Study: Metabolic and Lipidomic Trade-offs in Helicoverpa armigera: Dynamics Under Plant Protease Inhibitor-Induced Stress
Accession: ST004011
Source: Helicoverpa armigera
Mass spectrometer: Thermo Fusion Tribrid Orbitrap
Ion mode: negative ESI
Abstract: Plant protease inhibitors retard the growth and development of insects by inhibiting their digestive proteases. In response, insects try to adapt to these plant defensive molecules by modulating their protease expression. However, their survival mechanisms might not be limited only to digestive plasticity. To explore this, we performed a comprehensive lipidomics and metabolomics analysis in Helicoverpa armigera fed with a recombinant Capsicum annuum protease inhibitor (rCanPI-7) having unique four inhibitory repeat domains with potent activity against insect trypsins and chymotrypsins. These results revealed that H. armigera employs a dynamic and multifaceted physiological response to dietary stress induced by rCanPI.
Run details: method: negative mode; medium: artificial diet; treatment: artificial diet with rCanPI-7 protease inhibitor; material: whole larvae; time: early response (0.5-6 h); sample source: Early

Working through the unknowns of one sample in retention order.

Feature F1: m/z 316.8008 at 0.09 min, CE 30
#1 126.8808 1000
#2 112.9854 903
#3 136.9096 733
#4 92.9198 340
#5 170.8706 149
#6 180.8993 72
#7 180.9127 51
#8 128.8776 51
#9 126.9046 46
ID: Likely inorganic or metal-containing ion. Estimated probability 0.80. The spectrum may be mixed.

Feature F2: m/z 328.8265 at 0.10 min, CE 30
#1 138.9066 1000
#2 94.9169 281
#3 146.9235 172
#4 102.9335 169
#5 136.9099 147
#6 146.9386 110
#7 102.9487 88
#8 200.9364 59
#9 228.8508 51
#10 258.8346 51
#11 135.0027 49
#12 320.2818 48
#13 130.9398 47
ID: Likely inorganic or metal-containing ion. Estimated probability 0.80.

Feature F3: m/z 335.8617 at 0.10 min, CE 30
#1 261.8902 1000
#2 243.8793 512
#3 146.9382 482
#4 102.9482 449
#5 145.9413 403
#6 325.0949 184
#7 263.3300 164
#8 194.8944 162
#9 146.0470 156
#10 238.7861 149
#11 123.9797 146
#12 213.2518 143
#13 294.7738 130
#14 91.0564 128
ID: Likely inorganic or metal-containing ion. Estimated probability 0.80.

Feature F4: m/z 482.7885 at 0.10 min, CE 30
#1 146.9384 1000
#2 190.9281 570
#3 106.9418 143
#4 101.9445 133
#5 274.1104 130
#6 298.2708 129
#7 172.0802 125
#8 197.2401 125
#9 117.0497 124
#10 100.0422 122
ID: Likely inorganic or metal-containing ion. A better scan would help confirm this. Estimated probability 0.78.

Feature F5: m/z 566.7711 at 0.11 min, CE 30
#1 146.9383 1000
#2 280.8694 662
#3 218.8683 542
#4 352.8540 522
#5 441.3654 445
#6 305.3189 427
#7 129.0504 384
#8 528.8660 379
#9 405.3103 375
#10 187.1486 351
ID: Likely inorganic or metal-containing ion. A better scan would help confirm this. Estimated probability 0.78.

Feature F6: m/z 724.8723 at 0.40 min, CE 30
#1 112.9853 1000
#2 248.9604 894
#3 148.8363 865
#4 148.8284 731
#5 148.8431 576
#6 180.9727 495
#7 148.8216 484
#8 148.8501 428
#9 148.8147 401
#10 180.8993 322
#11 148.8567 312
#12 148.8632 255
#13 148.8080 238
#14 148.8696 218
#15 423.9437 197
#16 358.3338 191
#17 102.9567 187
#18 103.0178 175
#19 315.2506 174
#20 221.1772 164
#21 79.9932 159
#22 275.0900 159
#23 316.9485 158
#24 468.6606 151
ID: Likely salt cluster ion: C11H7O18F6Na8-. Estimated probability 0.84.

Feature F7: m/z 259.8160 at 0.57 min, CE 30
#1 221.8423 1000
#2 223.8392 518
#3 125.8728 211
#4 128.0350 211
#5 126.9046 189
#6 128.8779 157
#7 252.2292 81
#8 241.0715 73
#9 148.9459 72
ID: Likely inorganic or metal-containing ion. Estimated probability 0.80.

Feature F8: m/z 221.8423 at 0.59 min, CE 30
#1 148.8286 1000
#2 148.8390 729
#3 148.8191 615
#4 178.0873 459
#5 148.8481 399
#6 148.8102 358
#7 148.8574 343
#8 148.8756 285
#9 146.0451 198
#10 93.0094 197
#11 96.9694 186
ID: Likely inorganic or metal-containing ion. Estimated probability 0.65.

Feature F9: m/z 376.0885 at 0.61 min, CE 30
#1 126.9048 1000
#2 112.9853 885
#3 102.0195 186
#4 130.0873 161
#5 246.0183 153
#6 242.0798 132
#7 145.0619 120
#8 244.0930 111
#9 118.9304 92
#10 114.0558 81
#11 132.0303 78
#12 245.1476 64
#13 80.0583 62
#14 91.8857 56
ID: No annotation.

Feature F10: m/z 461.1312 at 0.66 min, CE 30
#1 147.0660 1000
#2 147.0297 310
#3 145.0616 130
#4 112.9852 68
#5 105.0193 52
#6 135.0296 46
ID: Ion formula probably C19H25O13-. This ion alone may not settle the call. Estimated probability 0.81. The spectrum may be mixed.
Peak formulas, by exact mass: m/z 147.0660 C6H11O4-; m/z 147.0297 C5H7O5-; m/z 135.0296 C4H7O5-; m/z 105.0193 C3H5O4-

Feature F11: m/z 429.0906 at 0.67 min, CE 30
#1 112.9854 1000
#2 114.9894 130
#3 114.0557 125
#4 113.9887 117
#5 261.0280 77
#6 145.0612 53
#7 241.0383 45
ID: Unknown.

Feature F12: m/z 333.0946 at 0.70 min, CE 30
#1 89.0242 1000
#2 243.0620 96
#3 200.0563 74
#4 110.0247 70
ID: Ion formula probably C12H17N2O9-. Estimated probability 0.60.
Peak formulas, by exact mass: m/z 243.0620 C9H11N2O6- (loss of C3H6O3); m/z 200.0563 C8H10NO5-; m/z 110.0247 C5H4NO2-; m/z 89.0242 C3H5O3-

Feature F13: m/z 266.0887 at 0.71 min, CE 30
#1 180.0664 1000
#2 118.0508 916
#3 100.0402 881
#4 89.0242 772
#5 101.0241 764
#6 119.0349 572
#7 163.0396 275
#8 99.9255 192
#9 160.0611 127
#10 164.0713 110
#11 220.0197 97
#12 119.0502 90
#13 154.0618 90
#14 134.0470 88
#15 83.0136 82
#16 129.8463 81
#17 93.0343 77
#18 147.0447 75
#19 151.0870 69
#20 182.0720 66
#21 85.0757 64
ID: Ion formula probably C9H16NO8-. Estimated probability 0.87.
Peak formulas, by exact mass: m/z 160.0611 C6H10NO4-; m/z 119.0502 C8H7O-; m/z 119.0349 C4H7O4-; m/z 118.0508 C4H8NO3-; m/z 101.0241 C4H5O3-; m/z 100.0402 C4H6NO2-; m/z 93.0343 C6H5O-; m/z 89.0242 C3H5O3-; m/z 83.0136 C4H3O2-

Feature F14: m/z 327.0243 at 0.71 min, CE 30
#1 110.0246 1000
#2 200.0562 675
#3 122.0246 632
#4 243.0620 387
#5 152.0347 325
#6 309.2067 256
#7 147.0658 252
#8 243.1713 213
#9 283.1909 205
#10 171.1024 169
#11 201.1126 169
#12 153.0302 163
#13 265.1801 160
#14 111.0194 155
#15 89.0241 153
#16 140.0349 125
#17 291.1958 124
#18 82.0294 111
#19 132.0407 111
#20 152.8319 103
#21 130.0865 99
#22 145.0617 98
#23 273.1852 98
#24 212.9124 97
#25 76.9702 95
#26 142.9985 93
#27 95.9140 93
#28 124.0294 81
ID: Not annotated.

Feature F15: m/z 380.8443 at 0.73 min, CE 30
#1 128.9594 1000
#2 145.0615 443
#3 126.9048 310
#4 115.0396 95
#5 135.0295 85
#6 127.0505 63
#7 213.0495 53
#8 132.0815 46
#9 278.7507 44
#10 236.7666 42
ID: Unknown. The spectrum may be mixed.

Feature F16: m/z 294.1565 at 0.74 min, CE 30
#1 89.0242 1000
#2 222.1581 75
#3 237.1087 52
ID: Tentative formulas, best first: C12H24NO7-, score 0.84.

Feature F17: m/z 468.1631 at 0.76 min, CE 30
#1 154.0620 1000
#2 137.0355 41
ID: Tentative formulas, best first: C20H26N3O10-, score 0.75; C21H30N3O5S2-, score 0.18. Top candidate: [M-H]- of C20H27N3O10. Under C20H26N3O10-: peaks explained: 154.0620 C6H8N3O2-, 137.0355 C6H5N2O2-.

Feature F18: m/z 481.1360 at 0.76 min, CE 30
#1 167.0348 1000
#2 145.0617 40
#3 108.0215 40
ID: Ion C22H25O12-, likely [M-H]- of C22H26O12; structure open. Estimated probability 0.84.
Structure candidates, most likely first: COc1cc(C(=O)OCc2ccc(OC3OC(CO)C(O)C(O)C3O)cc2)ccc1O as [M+HCOO]- (8%); COc1cc(C(=O)OCc2ccc(OC3OC(CO)C(O)C(O)C3O)c(OC)c2O)ccc1O as [M-H]- (in silico) (5%); COc1cc(C(=O)OCc2cc(O)c(OC3OC(CO)C(O)C(O)C3O)c(OC)c2)ccc1O as [M-H]- (in silico) (3%); not listed (84%)
Peak formulas, by exact mass: m/z 167.0348 C8H7O4-

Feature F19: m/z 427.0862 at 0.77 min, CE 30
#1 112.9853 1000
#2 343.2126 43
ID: Ion formula probably C16H20NaO12-. This ion alone may not settle the call. Estimated probability 0.83.
Peak formulas, by exact mass: m/z 112.9853 C2H2NaO4-
